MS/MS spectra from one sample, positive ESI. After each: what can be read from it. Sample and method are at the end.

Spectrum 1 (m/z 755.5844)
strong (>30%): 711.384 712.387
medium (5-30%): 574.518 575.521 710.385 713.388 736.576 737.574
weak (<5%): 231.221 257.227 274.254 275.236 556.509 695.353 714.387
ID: Ion formula probably C43H80NO9+. The selected precursor is its M+1 isotope peak. It comes off at 11.5 min.

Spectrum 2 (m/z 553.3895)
strong (>30%): 553.392 [C30H58NaO5S+ precursor]
medium (5-30%): 313.181 [C15H30NaO3S+]
weak (<5%): 263.197 [C15H28NaO2+] 282.281 300.291 312.176 314.187 315.179 550.630 551.386 551.540 551.630
ID: Ion formula probably C30H58NaO5S+. It comes off at 11.5 min.
Ranked candidates for C30H58O5S [M+Na]+: 0.37 Didodecyl 3,3'-sulphinylbispropionate, CCCCCCCCCCCCOC(=O)CC[S+]([O-])CCC(=O)OCCCCCCCCCCCC; 0.63 something else

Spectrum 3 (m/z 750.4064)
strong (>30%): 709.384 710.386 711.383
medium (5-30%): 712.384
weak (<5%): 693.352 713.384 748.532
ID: Formula candidates: C39H60NO13+ (score 0.15, explains 79%). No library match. It comes off at 11.5 min.

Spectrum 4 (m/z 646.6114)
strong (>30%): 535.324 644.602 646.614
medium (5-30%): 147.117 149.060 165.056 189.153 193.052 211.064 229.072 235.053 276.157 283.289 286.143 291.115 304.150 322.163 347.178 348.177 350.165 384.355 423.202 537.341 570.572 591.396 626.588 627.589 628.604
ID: Precursor loses H2O to 628.604. Fragments with one fitting formula: 147.117 C11H15+. No formula scored well. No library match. It comes off at 11.5 min.

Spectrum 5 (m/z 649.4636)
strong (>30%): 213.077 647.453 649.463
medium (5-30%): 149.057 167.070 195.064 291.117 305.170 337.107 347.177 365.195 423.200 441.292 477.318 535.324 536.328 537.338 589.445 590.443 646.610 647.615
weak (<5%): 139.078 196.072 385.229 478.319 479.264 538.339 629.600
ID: Precursor loses C2H4O2 to 589.445. No formula scored well. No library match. It comes off at 11.6 min.

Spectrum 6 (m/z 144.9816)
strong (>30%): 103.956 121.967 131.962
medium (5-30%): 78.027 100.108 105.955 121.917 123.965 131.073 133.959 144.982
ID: Likely inorganic or metal-containing ion. It comes off at 11.7 min.

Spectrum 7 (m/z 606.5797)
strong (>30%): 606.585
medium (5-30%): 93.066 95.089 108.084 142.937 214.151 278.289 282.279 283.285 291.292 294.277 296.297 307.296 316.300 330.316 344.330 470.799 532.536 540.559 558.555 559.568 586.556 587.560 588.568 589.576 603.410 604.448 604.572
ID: A weak lead: Cer 39:2;O2, C39H75NO3, [M+H]+. It comes off at 12.1 min.

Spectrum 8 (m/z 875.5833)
strong (>30%): 323.114 [C16H19O7+] 872.625 873.629 875.586 [C48H84NaO12+ precursor]
medium (5-30%): 277.110 [C15H17O5+] 288.157 295.123 305.105 [C16H17O6+] 306.111 306.184 322.782 324.118 325.113 362.162 420.203 436.234 445.252 588.354 703.427 704.436 760.506 763.472 764.490 812.601 815.569 816.571 871.637 871.954
ID: Ion formula probably C48H84NaO12+. It comes off at 12.1 min.

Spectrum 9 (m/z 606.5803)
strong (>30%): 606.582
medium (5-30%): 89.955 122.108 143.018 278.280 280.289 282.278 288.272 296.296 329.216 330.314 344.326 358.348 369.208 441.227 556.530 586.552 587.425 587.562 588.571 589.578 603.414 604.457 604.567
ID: A weak lead: Cer 39:2;O2, C39H75NO3, [M+H]+. It comes off at 12.3 min.

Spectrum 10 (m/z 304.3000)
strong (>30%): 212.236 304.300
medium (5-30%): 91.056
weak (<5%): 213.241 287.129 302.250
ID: The ion is C21H38N+. A better scan would help confirm this. It comes off at 12.5 min.

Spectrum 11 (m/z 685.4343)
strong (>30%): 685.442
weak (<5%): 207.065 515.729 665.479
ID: The ion is C42H63NaO4P+. This ion alone may not settle the call. It comes off at 12.8 min.

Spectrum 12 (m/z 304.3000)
strong (>30%): 212.237 [C14H30N+ (loss of C7H8)] 304.300 [C21H38N+ precursor]
medium (5-30%): 91.053 92.059 213.241
weak (<5%): 235.159 302.179
ID: The ion is C21H38N+. A better scan would help confirm this. It comes off at 13.5 min.

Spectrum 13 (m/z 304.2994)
strong (>30%): 212.239 [C14H30N+ (loss of C7H8)] 304.300 [C21H38N+ precursor]
medium (5-30%): 91.053 92.056 213.240
weak (<5%): 236.089
ID: The ion is C21H38N+. A better scan would help confirm this. It comes off at 14.0 min.

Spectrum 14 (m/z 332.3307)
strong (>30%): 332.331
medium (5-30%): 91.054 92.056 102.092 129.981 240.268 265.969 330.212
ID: [M]+ of C23H42N; a weak lead is Benzyl-dimethyl-tetradecylammonium, CCCCCCCCCCCCCC[N+](C)(C)Cc1ccccc1 or something close to it. It comes off at 14.1 min.

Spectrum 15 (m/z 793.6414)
strong (>30%): 184.074 [C5H15NO4P+] 793.643 [C43H90N2O8P+ precursor]
medium (5-30%): 125.000 168.078 [C5H15NO3P+] 185.077 791.670
weak (<5%): 104.105 150.066 163.109 169.080 183.882 204.088 341.291 525.339 591.560 611.542 [C41H71O3+] 790.434 790.576 791.576
ID: Ion formula probably C43H90N2O8P+. It comes off at 14.2 min.

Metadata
Sample origin: Tunicata
MS platform: Bruker Maxis qTOF
Preparation in this study: Tunicate extracts analysed on a Bruker Maxis qTOF mass spectrometer.
Run details: setting: South Africa marine collection; material: tunicate extract; method: Bruker Maxis qTOF
Data set: South African Tunicate Collection
Repository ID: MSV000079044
